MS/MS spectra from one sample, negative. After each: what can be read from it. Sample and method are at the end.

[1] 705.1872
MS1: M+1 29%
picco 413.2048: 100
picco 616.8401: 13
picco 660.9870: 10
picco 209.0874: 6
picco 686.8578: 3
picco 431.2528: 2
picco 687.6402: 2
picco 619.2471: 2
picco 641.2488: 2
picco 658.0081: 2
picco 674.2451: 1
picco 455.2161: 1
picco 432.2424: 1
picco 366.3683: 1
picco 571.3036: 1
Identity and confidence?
Tentative formulas, best first: C33H39O13P2-, score 0.52. If right, neutral C33H40O13P2, [M-H]-. tR 44.9 min. Energy setting: 35.

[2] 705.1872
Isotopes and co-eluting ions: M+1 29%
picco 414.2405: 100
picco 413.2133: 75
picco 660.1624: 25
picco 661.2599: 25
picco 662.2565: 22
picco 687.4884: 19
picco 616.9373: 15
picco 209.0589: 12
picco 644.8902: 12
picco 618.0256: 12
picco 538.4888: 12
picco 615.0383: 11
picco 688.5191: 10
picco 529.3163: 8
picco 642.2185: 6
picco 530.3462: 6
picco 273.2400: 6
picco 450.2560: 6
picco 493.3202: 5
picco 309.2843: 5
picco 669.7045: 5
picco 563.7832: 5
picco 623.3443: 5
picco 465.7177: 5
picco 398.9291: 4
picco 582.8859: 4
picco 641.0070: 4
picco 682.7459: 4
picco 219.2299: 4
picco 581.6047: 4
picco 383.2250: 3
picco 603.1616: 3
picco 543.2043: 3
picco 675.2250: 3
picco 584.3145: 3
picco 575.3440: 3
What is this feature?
Unassigned. tR 44.9 min. Energy setting: 35.

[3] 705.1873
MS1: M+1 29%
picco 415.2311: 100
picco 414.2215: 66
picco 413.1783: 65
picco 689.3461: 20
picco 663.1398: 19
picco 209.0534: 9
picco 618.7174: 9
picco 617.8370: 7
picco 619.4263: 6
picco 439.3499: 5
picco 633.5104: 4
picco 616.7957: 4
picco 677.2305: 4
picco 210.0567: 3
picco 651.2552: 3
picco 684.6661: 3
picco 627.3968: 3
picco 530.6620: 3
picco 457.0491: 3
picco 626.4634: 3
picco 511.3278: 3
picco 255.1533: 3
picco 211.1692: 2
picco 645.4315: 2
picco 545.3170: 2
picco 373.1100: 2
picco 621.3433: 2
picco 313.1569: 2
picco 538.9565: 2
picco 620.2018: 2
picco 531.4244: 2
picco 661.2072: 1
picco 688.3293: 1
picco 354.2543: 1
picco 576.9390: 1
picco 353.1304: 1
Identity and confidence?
Neutral losses: C3H6 to 663.1398. Tentative formulas, best first: C28H32F3N4O14-, score 0.95. If right, neutral C28H33F3N4O14, [M-H]-. tR 45.0 min. Energy setting: 35.

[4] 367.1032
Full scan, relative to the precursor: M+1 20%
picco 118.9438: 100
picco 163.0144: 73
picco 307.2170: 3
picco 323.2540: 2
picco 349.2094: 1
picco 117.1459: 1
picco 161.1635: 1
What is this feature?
Tentative composition C17H19O9-. A better scan would help confirm this. Some main peaks are unassigned, so the spectrum may be mixed. tR 45.1 min. Energy setting: 35.

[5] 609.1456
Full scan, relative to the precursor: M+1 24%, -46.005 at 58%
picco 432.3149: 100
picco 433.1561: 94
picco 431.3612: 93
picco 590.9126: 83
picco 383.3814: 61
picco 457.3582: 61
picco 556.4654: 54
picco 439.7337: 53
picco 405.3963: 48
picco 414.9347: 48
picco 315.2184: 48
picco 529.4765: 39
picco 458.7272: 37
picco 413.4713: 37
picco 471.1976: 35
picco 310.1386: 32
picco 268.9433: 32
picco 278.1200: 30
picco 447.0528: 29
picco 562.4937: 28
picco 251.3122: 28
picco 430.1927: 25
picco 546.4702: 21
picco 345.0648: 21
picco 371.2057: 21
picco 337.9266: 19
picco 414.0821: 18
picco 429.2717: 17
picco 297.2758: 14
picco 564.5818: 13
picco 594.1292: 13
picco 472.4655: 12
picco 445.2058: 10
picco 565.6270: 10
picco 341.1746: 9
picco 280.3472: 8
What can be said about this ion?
Composition C27H29O16-; not identified further. Some main peaks are unassigned, so the spectrum may be mixed. tR 45.1 min. Energy setting: 35.

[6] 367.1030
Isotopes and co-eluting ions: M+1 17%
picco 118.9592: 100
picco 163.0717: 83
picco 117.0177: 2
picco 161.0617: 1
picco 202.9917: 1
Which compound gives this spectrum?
Tentative composition C17H19O9-. Some main peaks are unassigned, so the spectrum may be mixed. tR 45.1 min. Energy setting: 35.

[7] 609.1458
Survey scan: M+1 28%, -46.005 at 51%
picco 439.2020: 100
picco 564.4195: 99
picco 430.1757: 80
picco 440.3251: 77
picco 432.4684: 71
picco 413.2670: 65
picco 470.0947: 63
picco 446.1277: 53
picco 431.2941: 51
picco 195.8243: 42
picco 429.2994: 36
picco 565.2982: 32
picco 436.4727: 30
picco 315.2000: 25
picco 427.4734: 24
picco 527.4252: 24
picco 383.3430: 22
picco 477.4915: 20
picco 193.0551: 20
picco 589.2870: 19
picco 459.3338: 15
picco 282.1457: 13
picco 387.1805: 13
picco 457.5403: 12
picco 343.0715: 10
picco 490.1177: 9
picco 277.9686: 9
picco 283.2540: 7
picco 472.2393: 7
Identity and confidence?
Tentative composition C27H29O16-. A better scan would help confirm this. Some main peaks are unassigned, so the spectrum may be mixed. tR 45.1 min. Energy setting: 35.

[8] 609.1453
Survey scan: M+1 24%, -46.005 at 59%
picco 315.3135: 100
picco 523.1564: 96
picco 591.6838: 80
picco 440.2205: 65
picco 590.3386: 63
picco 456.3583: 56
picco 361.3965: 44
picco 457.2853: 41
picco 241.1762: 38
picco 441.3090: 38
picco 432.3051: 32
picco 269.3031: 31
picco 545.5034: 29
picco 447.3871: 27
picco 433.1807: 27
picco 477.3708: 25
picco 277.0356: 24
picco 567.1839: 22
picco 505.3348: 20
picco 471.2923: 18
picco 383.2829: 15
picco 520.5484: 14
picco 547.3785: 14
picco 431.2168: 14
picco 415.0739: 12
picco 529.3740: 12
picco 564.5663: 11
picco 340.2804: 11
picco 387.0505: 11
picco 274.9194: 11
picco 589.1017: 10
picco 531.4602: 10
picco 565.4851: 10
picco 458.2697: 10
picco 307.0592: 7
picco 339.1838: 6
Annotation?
Tentative composition C27H29O16-. Some main peaks are unassigned, so the spectrum may be mixed. tR 45.1 min. Energy setting: 35.

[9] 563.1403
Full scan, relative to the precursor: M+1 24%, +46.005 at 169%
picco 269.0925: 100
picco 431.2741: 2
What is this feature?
Tentative composition C26H27O14-. A better scan would help confirm this. Some main peaks are unassigned, so the spectrum may be mixed. tR 45.1 min. Energy setting: 35.

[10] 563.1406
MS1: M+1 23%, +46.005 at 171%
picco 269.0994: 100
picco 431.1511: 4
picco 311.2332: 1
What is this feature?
Tentative composition C26H27O14-. A better scan would help confirm this. tR 45.2 min. Energy setting: 35.

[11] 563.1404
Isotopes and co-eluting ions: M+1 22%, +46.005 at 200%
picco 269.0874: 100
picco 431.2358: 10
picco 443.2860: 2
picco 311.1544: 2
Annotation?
Tentative composition C26H27O14-. tR 45.2 min. Energy setting: 35.
Ranked candidates for C25H26O12 [M+HCOO]-: 6'-Malonyl-3-Glu Medicarpin (NMR), COc1ccc2c(c1)OC1c3ccc(OC4OC(COC(=O)CC(=O)O)C(O)C(O)C4O)cc3OCC21 (0.28); something else (0.72)
Peaks: 269.0874: C9H17O9-

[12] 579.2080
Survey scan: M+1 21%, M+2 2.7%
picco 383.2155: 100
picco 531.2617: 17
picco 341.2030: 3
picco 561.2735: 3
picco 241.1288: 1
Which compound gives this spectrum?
Tentative composition C28H35O13-. A better scan would help confirm this. Some main peaks are unassigned, so the spectrum may be mixed. tR 45.2 min. Energy setting: 35.

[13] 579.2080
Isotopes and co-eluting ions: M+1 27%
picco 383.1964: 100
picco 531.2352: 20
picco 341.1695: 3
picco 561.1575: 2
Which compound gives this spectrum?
Tentative composition C28H35O13-. A better scan would help confirm this. Some main peaks are unassigned, so the spectrum may be mixed. tR 45.2 min. Energy setting: 35.

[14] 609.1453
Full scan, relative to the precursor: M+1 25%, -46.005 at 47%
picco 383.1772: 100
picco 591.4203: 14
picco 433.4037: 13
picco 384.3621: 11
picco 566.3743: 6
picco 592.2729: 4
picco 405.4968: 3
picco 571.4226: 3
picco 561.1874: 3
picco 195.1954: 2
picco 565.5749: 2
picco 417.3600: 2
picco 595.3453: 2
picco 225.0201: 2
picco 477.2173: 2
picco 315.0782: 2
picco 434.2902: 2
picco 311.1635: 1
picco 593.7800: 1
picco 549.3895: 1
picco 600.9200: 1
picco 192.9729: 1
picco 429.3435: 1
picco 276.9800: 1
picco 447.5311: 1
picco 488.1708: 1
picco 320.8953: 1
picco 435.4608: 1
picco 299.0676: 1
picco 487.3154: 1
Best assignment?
Tentative composition C27H29O16-. A better scan would help confirm this. Some main peaks are unassigned, so the spectrum may be mixed. tR 45.3 min. Energy setting: 35.

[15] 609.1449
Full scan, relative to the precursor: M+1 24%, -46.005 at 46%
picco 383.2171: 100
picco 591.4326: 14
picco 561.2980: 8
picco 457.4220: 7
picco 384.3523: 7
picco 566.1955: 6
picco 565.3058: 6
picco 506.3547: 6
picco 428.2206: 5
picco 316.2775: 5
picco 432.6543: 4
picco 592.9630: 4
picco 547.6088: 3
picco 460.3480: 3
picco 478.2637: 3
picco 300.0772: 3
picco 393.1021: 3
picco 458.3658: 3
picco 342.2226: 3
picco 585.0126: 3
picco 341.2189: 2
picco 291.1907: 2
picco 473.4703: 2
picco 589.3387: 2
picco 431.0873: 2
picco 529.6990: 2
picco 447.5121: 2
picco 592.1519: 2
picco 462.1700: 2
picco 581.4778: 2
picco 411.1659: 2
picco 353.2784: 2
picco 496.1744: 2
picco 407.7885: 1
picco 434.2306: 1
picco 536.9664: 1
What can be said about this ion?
Tentative composition C27H29O16-. A better scan would help confirm this. Some main peaks are unassigned, so the spectrum may be mixed. tR 45.3 min. Energy setting: 35.

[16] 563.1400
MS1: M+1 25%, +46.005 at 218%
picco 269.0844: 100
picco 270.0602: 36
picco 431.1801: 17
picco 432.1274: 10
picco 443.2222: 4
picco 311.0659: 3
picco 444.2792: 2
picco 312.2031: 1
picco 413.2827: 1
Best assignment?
Tentative composition C26H27O14-. A better scan would help confirm this. tR 45.3 min. Energy setting: 35.

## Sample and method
Listed for the study as a whole: Petroselinum crispum, blank sample
Instrument: LTQ-FT (Thermo Fisher Scientific)
Sample metadata: tissue: root; organism: Petroselinum crispum; treatment: cultivation shelf grown, 15N labeled; cultivar: Paramount
Dataset: LC-MS analysis of parsley
Accession: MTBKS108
